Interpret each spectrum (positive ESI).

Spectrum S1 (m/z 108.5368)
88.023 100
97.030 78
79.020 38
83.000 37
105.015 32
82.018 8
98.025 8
No confident formula. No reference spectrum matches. RT = 4.0 min

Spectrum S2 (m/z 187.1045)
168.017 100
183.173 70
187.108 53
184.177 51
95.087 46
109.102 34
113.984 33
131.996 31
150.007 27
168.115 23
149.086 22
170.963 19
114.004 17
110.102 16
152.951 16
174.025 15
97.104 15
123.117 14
No confident formula. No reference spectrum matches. RT = 5.4 min

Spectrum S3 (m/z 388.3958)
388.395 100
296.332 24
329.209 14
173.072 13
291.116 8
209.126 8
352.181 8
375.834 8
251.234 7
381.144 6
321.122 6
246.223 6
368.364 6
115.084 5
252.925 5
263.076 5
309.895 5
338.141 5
[M]+ of C27H50N; a weak lead is N-Benzyldimethylstearyl ammonium, CCCCCCCCCCCCCCCCCC[N+](C)(C)Cc1ccccc1 or something close to it. RT = 7.5 min

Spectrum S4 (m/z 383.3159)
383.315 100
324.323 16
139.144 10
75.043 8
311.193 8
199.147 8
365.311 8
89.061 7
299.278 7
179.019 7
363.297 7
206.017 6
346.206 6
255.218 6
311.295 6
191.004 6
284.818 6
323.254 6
No confident formula. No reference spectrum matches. RT = 7.7 min

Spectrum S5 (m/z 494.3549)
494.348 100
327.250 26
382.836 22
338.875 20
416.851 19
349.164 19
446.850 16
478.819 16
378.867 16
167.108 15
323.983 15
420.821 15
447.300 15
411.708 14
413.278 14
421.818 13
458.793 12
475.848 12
Tentative composition C27H50NaO6+. What was isolated is the M+1 isotope of that ion. RT = 8.7 min

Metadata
Organism: Homo sapiens
Acquired on: maXis
Sample: extract: ethanol-water 1:1; clinical group: healthy; material: facial skin swab; method: C18 reverse phase, ESI positive, maXis
Dataset: Shiseido skin samples
Tags: skin, beauty products
Accession: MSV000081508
